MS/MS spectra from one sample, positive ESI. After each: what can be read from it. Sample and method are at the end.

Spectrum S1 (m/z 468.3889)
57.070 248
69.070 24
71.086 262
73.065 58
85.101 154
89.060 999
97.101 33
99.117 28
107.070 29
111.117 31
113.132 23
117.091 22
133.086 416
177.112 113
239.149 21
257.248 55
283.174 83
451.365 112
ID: Tentatively Hexaethylene glycol monododecyl ether, CCCCCCCCCCCCOCCOCCOCCOCCOCCOCCO or a related isomer (C24H50O7, [M+NH4]+). Likely class: Organooxygen compounds. Estimated probability 0.57. RT = 429 s.
Peak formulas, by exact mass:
  283.174 C12H27O7+
  257.248 C16H33O2+
  85.101 C6H13+
  73.065 C4H9O+
  71.086 C5H11+
  57.070 C4H9+
Chance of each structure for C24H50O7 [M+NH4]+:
  Hexaethylene glycol monododecyl ether, CCCCCCCCCCCCOCCOCCOCCOCCOCCOCCO, p=0.57
  other, p=0.43

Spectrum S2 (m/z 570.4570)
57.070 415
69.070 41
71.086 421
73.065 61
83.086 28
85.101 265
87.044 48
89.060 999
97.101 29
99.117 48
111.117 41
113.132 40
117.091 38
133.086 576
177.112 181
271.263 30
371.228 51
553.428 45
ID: Tentatively CCCCCCCCCCCCCOCCOCCOCCOCCOCCOCCOCCOCCO or a related isomer (C29H60O9, [M+NH4]+). Likely class: Organooxygen compounds. Estimated probability 0.52. RT = 423 s.
Peak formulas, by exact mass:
  371.228 C16H35O9+
  177.112 C8H17O4+
  133.086 C6H13O3+
  111.117 C8H15+
  99.117 C7H15+
  89.060 C4H9O2+
  87.044 C4H7O2+
  85.101 C6H13+
  73.065 C4H9O+
  71.086 C5H11+
  69.070 C5H9+
  57.070 C4H9+
Chance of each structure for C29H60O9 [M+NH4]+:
  CCCCCCCCCCCCCOCCOCCOCCOCCOCCOCCOCCOCCO, p=0.41
  CC(C)CCCCCCCCCCOCCOCCOCCOCCOCCOCCOCCOCCO, p=0.10
  other, p=0.49

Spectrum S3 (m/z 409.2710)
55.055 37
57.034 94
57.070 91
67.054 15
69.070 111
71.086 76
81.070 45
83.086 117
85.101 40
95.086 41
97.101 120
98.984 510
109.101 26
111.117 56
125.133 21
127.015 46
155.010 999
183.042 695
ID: Best ion formula, uncertain: C20H42O6P+. Estimated probability 0.82. RT = 419 s.
Peak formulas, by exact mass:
  183.042 C5H12O5P+
  155.010 C3H8O5P+
  127.015 C2H8O4P+
  111.117 C8H15+
  98.984 H4O4P+
  97.101 C7H13+
  95.086 C7H11+
  83.086 C6H11+
  81.070 C6H9+
  71.086 C5H11+
  69.070 C5H9+
  57.070 C4H9+
  57.034 C3H5O+

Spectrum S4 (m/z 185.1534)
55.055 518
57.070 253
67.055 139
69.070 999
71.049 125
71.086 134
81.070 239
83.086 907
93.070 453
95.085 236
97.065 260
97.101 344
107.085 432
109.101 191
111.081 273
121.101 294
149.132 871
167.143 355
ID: Likely delta-Undecalactone, CCCCCCC1CCCC(=O)O1 or a close isomer (C11H20O2, [M+H]+). Estimated probability 0.80. RT = 422 s.
Peak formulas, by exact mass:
  167.143 C11H19O+ (H2O lost)
  149.132 C11H17+ (2 H2O lost)
  111.081 C7H11O+ (C4H10O lost)
  109.101 C8H13+ (C3H8O2 lost)
  107.085 C8H11+ (C3H10O2 lost)
  97.101 C7H13+ (C4H8O2 lost)
  97.065 C6H9O+ (C5H12O lost)
  95.085 C7H11+ (C4H10O2 lost)
  93.070 C7H9+ (C4H12O2 lost)
  83.086 C6H11+
  81.070 C6H9+
  71.086 C5H11+
  71.049 C4H7O+
  69.070 C5H9+
  67.055 C5H7+
  57.070 C4H9+
  55.055 C4H7+
Chance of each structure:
  delta-Undecalactone, CCCCCCC1CCCC(=O)O1 as [M+H]+, p=0.25
  11-hydroxyundecanoic acid, O=C(O)CCCCCCCCCCO as [M+H-H2O]+, p=0.06
  CCCCCCC1(C)CCC(=O)O1 as [M+H]+, p=0.04
  other, p=0.65

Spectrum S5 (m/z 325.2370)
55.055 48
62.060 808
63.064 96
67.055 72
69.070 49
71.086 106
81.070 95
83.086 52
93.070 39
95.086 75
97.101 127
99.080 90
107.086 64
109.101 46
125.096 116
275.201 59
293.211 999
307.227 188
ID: A weak lead: FA 18:3;O2 methyl ester, C19H32O4, [M+H]+. A better scan would help confirm this. Estimated probability 0.60. RT = 422 s.
Peak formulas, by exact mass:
  307.227 C19H31O3+ (H2O lost)
  293.211 C18H29O3+ (CH4O lost)
  275.201 C18H27O2+ (CH6O2 lost)
  125.096 C8H13O+
  109.101 C8H13+
  107.086 C8H11+
  99.080 C6H11O+
  97.101 C7H13+
  95.086 C7H11+
  83.086 C6H11+
  81.070 C6H9+
  71.086 C5H11+
  69.070 C5H9+
  67.055 C5H7+
  55.055 C4H7+

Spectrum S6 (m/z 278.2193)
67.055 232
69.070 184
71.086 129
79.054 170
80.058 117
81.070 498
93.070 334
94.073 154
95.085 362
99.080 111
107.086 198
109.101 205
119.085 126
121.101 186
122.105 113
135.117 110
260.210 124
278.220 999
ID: Composition C18H29O2+; not identified further. Likely class: Fatty Acyls. What was isolated is the M+1 isotope of that ion. Estimated probability 0.98. RT = 413 s

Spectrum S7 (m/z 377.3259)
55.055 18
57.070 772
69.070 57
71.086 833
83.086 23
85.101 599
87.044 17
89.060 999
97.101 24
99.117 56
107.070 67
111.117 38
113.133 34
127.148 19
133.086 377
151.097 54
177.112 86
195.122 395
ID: Tentatively 2-[2-[2-(2-tridecoxyethoxy)ethoxy]ethoxy]ethanol, CCCCCCCCCCCCCOCCOCCOCCOCCO or a related isomer (C21H44O5, [M+H]+). Likely class: Organooxygen compounds. Estimated probability 0.58. RT = 426 s.
Peak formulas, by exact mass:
  195.122 C8H19O5+
  151.097 C6H15O4+
  107.070 C4H11O3+
  99.117 C7H15+
  85.101 C6H13+
  71.086 C5H11+
  69.070 C5H9+
  57.070 C4H9+
Chance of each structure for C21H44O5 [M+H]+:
  2-[2-[2-(2-tridecoxyethoxy)ethoxy]ethoxy]ethanol, CCCCCCCCCCCCCOCCOCCOCCOCCO, p=0.58
  other, p=0.42

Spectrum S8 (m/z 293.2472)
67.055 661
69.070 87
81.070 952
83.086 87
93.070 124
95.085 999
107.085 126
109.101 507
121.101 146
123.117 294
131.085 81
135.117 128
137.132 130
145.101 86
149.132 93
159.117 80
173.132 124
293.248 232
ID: A weak lead: FA 18:3 methyl ester, C19H32O2, [M+H]+. Estimated probability 0.59. RT = 424 s.
Peak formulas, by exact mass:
  293.248 precursor
  159.117 C12H15+
  149.132 C11H17+
  145.101 C11H13+
  137.132 C10H17+
  131.085 C10H11+
  123.117 C9H15+
  109.101 C8H13+
  107.085 C8H11+
  95.085 C7H11+
  93.070 C7H9+
  83.086 C6H11+
  81.070 C6H9+
  69.070 C5H9+
  67.055 C5H7+

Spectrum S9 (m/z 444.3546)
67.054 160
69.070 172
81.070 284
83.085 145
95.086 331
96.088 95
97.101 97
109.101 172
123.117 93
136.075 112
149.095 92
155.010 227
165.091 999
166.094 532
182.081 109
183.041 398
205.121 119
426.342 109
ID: Composition C29H47O3+; not identified further. Likely class: Prenol lipids. What was isolated is the M+1 isotope of that ion. Estimated probability 0.96. RT = 430 s

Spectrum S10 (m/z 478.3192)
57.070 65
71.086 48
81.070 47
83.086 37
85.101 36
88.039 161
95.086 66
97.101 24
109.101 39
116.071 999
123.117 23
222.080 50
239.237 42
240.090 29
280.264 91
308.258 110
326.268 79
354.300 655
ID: Best ion formula, uncertain: C24H48NO6S+. Estimated probability 0.79. RT = 415 s.
Peak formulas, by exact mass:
  354.300 C21H40NO3+
  326.268 C19H36NO3+
  308.258 C19H34NO2+
  280.264 C18H34NO+
  239.237 C16H31O+
  222.080 C8H16NO4S+
  116.071 C5H10NO2+
  95.086 C7H11+
  88.039 C3H6NO2+
  81.070 C6H9+
  71.086 C5H11+
  57.070 C4H9+

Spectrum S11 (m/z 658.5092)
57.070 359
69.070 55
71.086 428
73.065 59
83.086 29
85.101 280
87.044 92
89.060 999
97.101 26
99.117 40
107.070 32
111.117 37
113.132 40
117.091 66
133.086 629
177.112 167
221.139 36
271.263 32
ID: Tentatively C13-Alcohol-10-ethoxylate, CCCCCCCCCCCCCOCCOCCOCCOCCOCCOCCOCCOCCOCCOCCO or a related isomer (C33H68O11, [M+NH4]+). Estimated probability 0.53. RT = 424 s.
Peak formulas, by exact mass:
  177.112 C8H17O4+
  133.086 C6H13O3+
  117.091 C6H13O2+
  89.060 C4H9O2+
  87.044 C4H7O2+
  85.101 C6H13+
  73.065 C4H9O+
  71.086 C5H11+
  69.070 C5H9+
  57.070 C4H9+
Chance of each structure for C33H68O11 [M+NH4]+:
  C13-Alcohol-10-ethoxylate, CCCCCCCCCCCCCOCCOCCOCCOCCOCCOCCOCCOCCOCCOCCO, p=0.38
  CC(C)CCCCCCCCCCOCCOCCOCCOCCOCCOCCOCCOCCOCCOCCO, p=0.04
  other, p=0.58

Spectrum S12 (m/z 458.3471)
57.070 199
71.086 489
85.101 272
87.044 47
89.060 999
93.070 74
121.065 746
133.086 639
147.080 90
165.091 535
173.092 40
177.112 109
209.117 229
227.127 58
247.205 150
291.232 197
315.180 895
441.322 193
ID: Tentatively CCCCCCCCCc1ccc(OCCOCCOCCOCCOCCO)cc1 or a related isomer (C25H44O6, [M+NH4]+). Likely class: Benzene and substituted derivatives. Estimated probability 0.51. RT = 417 s.
Peak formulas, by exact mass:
  441.322 C25H45O6+ (NH3 lost)
  315.180 C16H27O6+
  247.205 C17H27O+
  227.127 C12H19O4+
  209.117 C12H17O3+
  165.091 C10H13O2+
  147.080 C10H11O+
  121.065 C8H9O+
  93.070 C7H9+
  87.044 C4H7O2+
  85.101 C6H13+
  71.086 C5H11+
  57.070 C4H9+
Chance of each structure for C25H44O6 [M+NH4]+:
  CCCCCCC(C)(C)c1ccc(OCCOCCOCCOCCOCCO)cc1, p=0.28
  CCCCCCCCCc1ccc(OCCOCCOCCOCCOCCO)cc1, p=0.14
  other, p=0.58

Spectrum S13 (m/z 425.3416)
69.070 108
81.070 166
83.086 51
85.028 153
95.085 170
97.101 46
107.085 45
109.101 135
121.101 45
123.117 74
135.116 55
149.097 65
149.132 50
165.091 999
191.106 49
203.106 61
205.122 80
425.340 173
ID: Tentatively alpha-Tocotrienol, CC(C)=CCCC(C)=CCCC(C)=CCCC1(C)CCc2c(C)c(O)c(C)c(C)c2O1 or a related isomer (C29H44O2, [M+H]+). Likely class: Prenol lipids. Estimated probability 0.52. RT = 428 s.
Peak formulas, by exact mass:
  425.340 precursor
  205.122 C13H17O2+
  203.106 C13H15O2+
  191.106 C12H15O2+
  165.091 C10H13O2+
  149.132 C11H17+
  149.097 C10H13O+
  123.117 C9H15+
  109.101 C8H13+
  107.085 C8H11+
  97.101 C7H13+
  95.085 C7H11+
  85.028 C4H5O2+
  83.086 C6H11+
  81.070 C6H9+
  69.070 C5H9+
Chance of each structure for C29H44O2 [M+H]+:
  alpha-Tocotrienol, CC(C)=CCCC(C)=CCCC(C)=CCCC1(C)CCc2c(C)c(O)c(C)c(C)c2O1, p=0.38
  C=CC(=C(C)CCC=C(C)CCCC(C)C)C1(C)CCc2c(C)c(O)c(C)c(C)c2O1, p=0.03
  other, p=0.59

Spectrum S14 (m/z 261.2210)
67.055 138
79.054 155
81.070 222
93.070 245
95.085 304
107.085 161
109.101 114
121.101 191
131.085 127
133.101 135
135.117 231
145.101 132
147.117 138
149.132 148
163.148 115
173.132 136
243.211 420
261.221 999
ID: A weak lead: FA 18:3, C18H30O2, [M+H-H2O]+. Estimated probability 0.54. RT = 414 s.
Peak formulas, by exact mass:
  261.221 precursor
  243.211 C18H27+ (H2O lost)
  173.132 C13H17+ (C5H12O lost)
  163.148 C12H19+ (C6H10O lost)
  149.132 C11H17+
  147.117 C11H15+
  145.101 C11H13+
  133.101 C10H13+
  131.085 C10H11+
  109.101 C8H13+
  107.085 C8H11+
  95.085 C7H11+
  93.070 C7H9+
  81.070 C6H9+
  79.054 C6H7+
  67.055 C5H7+

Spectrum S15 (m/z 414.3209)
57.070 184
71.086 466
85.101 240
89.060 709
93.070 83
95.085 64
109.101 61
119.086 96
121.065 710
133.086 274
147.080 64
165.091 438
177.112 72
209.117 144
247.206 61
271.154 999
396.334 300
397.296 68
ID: Tentatively nonoxynol 4, CCCCCCCCCc1ccc(OCCOCCOCCOCCO)cc1 or a related isomer (C23H40O5, [M+NH4]+). Estimated probability 0.51. RT = 418 s.
Peak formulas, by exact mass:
  271.154 C14H23O5+
  209.117 C12H17O3+
  165.091 C10H13O2+
  147.080 C10H11O+
  121.065 C8H9O+
  119.086 C9H11+
  109.101 C8H13+
  95.085 C7H11+
  93.070 C7H9+
  85.101 C6H13+
  71.086 C5H11+
  57.070 C4H9+
Chance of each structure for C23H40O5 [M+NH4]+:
  CCCCCCC(C)(C)c1ccc(OCCOCCOCCOCCO)cc1, p=0.30
  nonoxynol 4, CCCCCCCCCc1ccc(OCCOCCOCCOCCO)cc1, p=0.19
  other, p=0.51

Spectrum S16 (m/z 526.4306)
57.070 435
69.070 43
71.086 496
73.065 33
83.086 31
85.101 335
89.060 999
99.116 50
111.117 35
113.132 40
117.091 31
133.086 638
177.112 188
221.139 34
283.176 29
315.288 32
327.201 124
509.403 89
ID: Tentatively CCCCCCCCCCCCCOCCOCCOCCOCCOCCOCCOCCO or a related isomer (C27H56O8, [M+NH4]+). Likely class: Organooxygen compounds. Estimated probability 0.69. RT = 423 s.
Peak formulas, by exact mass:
  509.403 C27H57O8+ (NH3 lost)
  327.201 C14H31O8+
  99.116 C7H15+
  85.101 C6H13+
  71.086 C5H11+
  69.070 C5H9+
  57.070 C4H9+
Chance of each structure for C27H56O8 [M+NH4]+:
  CCCCCCCCCCCCCOCCOCCOCCOCCOCCOCCOCCO, p=0.69
  CC(C)CCCCCCCCCCOCCOCCOCCOCCOCCOCCOCCO, p=0.04
  other, p=0.27

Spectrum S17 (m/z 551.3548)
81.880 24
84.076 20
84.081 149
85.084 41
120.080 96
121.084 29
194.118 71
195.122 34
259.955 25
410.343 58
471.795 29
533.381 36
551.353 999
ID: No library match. No confident formula. By mass alone: 120.080 C8H10N+, 84.081 C5H10N+. Possible markers: 120.080 (phenylalanine immonium), 84.081 (lysine or pipecolate immonium). RT = 415 s

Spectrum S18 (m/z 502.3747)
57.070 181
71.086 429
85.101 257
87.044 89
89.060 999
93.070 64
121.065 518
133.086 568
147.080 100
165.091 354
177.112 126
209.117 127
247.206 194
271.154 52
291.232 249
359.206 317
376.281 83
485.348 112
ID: Tentatively CCCCCCCCCc1ccc(OCCOCCOCCOCCOCCOCCO)cc1 or a related isomer (C27H48O7, [M+NH4]+). Estimated probability 0.51. RT = 415 s.
Peak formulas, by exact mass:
  485.348 C27H49O7+ (NH3 lost)
  359.206 C18H31O7+
  271.154 C14H23O5+
  247.206 C17H27O+
  209.117 C12H17O3+
  165.091 C10H13O2+
  147.080 C10H11O+
  121.065 C8H9O+
  93.070 C7H9+
  87.044 C4H7O2+
  85.101 C6H13+
  71.086 C5H11+
  57.070 C4H9+
Chance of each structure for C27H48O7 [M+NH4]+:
  CCCCCCC(C)(C)c1ccc(OCCOCCOCCOCCOCCOCCO)cc1, p=0.21
  CCCCCCCCCc1ccc(OCCOCCOCCOCCOCCOCCO)cc1, p=0.14
  other, p=0.65

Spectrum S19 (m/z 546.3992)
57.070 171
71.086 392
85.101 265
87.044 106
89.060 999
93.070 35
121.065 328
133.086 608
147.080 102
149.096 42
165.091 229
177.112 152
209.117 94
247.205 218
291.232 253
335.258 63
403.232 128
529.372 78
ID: Tentatively CCCCCCCCCc1ccc(OCCOCCOCCOCCOCCOCCOCCO)cc1 or a related isomer (C29H52O8, [M+NH4]+). Likely class: Benzene and substituted derivatives. Estimated probability 0.52. RT = 414 s.
Peak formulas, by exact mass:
  529.372 C29H53O8+ (NH3 lost)
  403.232 C20H35O8+
  291.232 C19H31O2+
  247.205 C17H27O+
  209.117 C12H17O3+
  165.091 C10H13O2+
  149.096 C10H13O+
  147.080 C10H11O+
  121.065 C8H9O+
  87.044 C4H7O2+
  85.101 C6H13+
  71.086 C5H11+
  57.070 C4H9+
Chance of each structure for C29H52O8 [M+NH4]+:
  CCCCCCCCCc1ccc(OCCOCCOCCOCCOCCOCCOCCO)cc1, p=0.22
  CCCCCCC(C)(C)c1ccc(OCCOCCOCCOCCOCCOCCOCCO)cc1, p=0.18
  other, p=0.60

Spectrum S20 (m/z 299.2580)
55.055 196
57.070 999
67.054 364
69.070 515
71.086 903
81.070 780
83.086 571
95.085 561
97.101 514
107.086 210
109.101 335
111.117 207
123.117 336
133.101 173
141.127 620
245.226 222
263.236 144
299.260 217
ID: C18H35O3+; most likely C18H34O3 as [M+H]+. No structure assigned. Likely class: Fatty Acyls. Estimated probability 0.83. RT = 431 s.
Peak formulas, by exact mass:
  299.260 precursor
  263.236 C18H31O+ (2 H2O lost)
  245.226 C18H29+ (3 H2O lost)
  141.127 C9H17O+
  133.101 C10H13+
  123.117 C9H15+
  111.117 C8H15+
  109.101 C8H13+
  107.086 C8H11+
  97.101 C7H13+
  95.085 C7H11+
  83.086 C6H11+
  81.070 C6H9+
  71.086 C5H11+
  69.070 C5H9+
  67.054 C5H7+
  57.070 C4H9+
  55.055 C4H7+
Chance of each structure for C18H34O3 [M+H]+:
  9-Oxooctadecanoic acid, CCCCCCCCCC(=O)CCCCCCCC(=O)O, p=0.30
  10-Oxooctadecanoic acid, CCCCCCCCC(=O)CCCCCCCCC(=O)O, p=0.05
  FA 18:1+1O, CCCCCCCCC1OC1CCCCCCCC(=O)O, p=0.04
  other, p=0.61

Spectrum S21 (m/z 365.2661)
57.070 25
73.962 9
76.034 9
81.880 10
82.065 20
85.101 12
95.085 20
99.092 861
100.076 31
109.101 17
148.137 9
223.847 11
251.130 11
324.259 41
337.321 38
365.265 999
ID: Best ion formula, uncertain: C20H38NaO4+. Another ion of the same compound would help confirm this. RT = 419 s

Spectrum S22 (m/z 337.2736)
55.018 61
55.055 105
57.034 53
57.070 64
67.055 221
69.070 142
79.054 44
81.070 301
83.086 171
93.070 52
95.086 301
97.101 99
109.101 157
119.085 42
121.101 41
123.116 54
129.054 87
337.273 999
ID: A weak lead: MG 18:2, C21H38O4, [M+H-H2O]+. Estimated probability 0.69. RT = 429 s.
Peak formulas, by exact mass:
  337.273 precursor
  129.054 C6H9O3+
  123.116 C9H15+
  119.085 C9H11+
  109.101 C8H13+
  97.101 C7H13+
  95.086 C7H11+
  93.070 C7H9+
  83.086 C6H11+
  81.070 C6H9+
  79.054 C6H7+
  69.070 C5H9+
  67.055 C5H7+
  57.070 C4H9+
  57.034 C3H5O+
  55.055 C4H7+
  55.018 C3H3O+

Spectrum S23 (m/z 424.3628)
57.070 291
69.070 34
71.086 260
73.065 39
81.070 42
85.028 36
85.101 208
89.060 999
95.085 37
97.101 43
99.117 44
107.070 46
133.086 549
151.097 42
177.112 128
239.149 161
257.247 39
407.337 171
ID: Tentatively Laureth-5, CCCCCCCCCCCCOCCOCCOCCOCCOCCO or a related isomer (C22H46O6, [M+NH4]+). Likely class: Organooxygen compounds. Estimated probability 0.69. RT = 430 s.
Peak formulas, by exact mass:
  407.337 C22H47O6+ (NH3 lost)
  239.149 C10H23O6+
  151.097 C6H15O4+
  107.070 C4H11O3+
  99.117 C7H15+
  97.101 C7H13+
  85.101 C6H13+
  81.070 C6H9+
  71.086 C5H11+
  57.070 C4H9+
Chance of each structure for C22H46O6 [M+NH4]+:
  Laureth-5, CCCCCCCCCCCCOCCOCCOCCOCCOCCO, p=0.69
  CCCCCC(C)CCCCCOCCOCCOCCOCCOCCO, p=0.07
  CCCCCCCCC(C)CCOCCOCCOCCOCCOCCO, p=0.06
  CCCCCCC(C)CCCCOCCOCCOCCOCCOCCO, p=0.03
  other, p=0.15

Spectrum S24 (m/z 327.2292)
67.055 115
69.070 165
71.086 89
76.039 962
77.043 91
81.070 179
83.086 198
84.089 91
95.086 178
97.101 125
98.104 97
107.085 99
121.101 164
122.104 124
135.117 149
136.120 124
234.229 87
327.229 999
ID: Best ion formula, uncertain: C20H32NaO2+. Another ion of the same compound would help confirm this. Estimated probability 0.89. RT = 414 s.
Peak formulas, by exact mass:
  327.229 precursor
  107.085 C8H11+
  97.101 C7H13+
  95.086 C7H11+
  83.086 C6H11+
  81.070 C6H9+
  71.086 C5H11+
  69.070 C5H9+
  67.055 C5H7+

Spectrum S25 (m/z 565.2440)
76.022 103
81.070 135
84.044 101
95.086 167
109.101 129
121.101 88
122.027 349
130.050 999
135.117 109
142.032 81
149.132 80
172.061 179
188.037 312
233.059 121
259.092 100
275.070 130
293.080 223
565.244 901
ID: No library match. No confident formula. By mass alone: 172.061 C7H10NO4+, 149.132 C11H17+, 130.050 C5H8NO3+, 109.101 C8H13+, 95.086 C7H11+, 84.044 C4H6NO+, 81.070 C6H9+. RT = 416 s

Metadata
Source given for the study: environmental samples
Instrument: Q Exactive
Method: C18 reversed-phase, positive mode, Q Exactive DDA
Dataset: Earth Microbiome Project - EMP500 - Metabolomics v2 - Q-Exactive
